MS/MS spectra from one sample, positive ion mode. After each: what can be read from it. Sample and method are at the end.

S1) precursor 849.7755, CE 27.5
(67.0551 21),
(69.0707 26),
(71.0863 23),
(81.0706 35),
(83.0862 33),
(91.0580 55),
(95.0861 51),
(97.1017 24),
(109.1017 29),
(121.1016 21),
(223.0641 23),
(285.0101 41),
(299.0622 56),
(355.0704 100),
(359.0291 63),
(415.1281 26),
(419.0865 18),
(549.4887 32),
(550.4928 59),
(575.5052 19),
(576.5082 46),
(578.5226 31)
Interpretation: Ion formula C53H102NO6+; adduct and structure open. What was isolated is the M+1 isotope of that ion. It comes off at 8.0 min.

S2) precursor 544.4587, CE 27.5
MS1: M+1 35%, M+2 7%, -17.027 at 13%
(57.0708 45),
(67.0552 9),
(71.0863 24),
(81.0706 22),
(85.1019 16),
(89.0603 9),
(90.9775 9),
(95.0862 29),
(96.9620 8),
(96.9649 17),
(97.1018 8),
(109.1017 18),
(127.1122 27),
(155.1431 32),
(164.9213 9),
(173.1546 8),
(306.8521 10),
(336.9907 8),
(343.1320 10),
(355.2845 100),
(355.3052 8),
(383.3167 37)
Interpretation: Ion formula C31H62NO6+; adduct and structure open. Class: Glycerolipids. It comes off at 8.6 min.
Fragment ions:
- 57.0708 C4H9+
- 67.0552 C5H7+
- 71.0863 C5H11+
- 81.0706 C6H9+
- 85.1019 C6H13+
- 95.0862 C7H11+
- 97.1018 C7H13+
- 109.1017 C8H13+
- 127.1122 C8H15O+
- 155.1431 C10H19O+
- 173.1546 C10H21O2+
- 383.3167 C23H43O4+ (C8H19NO2 lost)

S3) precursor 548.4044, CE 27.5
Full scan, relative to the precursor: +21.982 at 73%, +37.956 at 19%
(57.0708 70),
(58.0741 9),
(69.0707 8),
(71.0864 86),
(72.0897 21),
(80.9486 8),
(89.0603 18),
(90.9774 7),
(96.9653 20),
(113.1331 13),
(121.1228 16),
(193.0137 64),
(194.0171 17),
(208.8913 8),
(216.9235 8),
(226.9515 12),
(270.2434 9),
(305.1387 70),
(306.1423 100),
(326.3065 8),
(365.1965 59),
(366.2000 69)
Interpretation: Ion formula C33H55O6+; adduct and structure open. Class: Benzene and substituted derivatives. What was isolated is the M+1 isotope of that ion. It comes off at 9.4 min.

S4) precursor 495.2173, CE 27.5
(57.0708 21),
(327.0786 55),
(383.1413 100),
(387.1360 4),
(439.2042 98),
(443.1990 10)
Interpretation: Low-mass fragments fit 57.0708 C4H9+. Candidate ion formulas, none certain: C24H35N2O7S+ (100% of fragment height). It comes off at 10.7 min.

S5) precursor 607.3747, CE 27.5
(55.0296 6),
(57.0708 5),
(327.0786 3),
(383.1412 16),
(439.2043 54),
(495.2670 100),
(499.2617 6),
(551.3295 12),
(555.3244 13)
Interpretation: Low-mass fragments fit 57.0708 C4H9+, 55.0296 C2H3N2+. The spectrum may be mixed. It comes off at 10.7 min.

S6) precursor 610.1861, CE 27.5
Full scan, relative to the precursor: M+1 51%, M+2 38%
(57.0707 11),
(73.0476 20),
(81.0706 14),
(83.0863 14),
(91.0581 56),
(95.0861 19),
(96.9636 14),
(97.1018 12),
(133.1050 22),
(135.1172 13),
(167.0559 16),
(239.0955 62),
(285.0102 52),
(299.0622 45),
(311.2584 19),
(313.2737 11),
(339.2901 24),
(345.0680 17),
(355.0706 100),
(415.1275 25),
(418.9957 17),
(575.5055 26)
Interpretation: Reads as siloxane background ion. This scan alone may not settle the call. It comes off at 11.6 min.

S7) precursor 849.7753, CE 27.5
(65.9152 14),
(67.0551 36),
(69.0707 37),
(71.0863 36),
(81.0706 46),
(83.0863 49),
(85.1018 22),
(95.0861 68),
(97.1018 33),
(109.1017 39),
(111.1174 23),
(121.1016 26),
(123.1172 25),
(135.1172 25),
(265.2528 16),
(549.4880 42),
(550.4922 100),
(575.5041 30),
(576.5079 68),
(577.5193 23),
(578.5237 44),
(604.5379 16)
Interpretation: Ion formula C53H102NO6+; adduct and structure open. Class: Glycerolipids. What was isolated is the M+1 isotope of that ion. It comes off at 12.0 min.

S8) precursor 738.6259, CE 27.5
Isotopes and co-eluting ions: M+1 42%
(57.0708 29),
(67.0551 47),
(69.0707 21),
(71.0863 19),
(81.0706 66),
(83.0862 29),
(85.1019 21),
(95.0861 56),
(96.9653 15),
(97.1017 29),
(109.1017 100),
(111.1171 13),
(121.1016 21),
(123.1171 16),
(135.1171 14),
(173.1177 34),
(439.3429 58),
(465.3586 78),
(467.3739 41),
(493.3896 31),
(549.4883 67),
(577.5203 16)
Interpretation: Tentatively CCCCCC=CCC=CCCCCCCCC(=O)OCC(CO)COC(=O)CCCC(=O)OC(CCCCCCCC)CCCCCCCC or a related isomer (C44H80O7, [M+NH4]+). It comes off at 12.7 min.
Fragment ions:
- 57.0708 C4H9+
- 67.0551 C5H7+
- 69.0707 C5H9+
- 71.0863 C5H11+
- 81.0706 C6H9+
- 83.0862 C6H11+
- 85.1019 C6H13+
- 95.0861 C7H11+
- 97.1017 C7H13+
- 109.1017 C8H13+
- 111.1171 C8H15+
- 173.1177 C9H17O3+
- 439.3429 C26H47O5+
- 465.3586 C28H49O5+
- 467.3739 C28H51O5+
- 493.3896 C30H53O5+
- 577.5203 C37H69O4+ (C7H15NO3 lost)

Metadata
Organism or sample type: Homo sapiens
MS platform: Thermo Q Exactive Orbitrap
Run details: clinical group: healthy; material: adipose tissue; extract: hexane phase (neutral lipids); extraction phase: HEX; chromatography: Reversed phase; Thermo Accucore C18 (150 x 2.1mm,2.6um)
Data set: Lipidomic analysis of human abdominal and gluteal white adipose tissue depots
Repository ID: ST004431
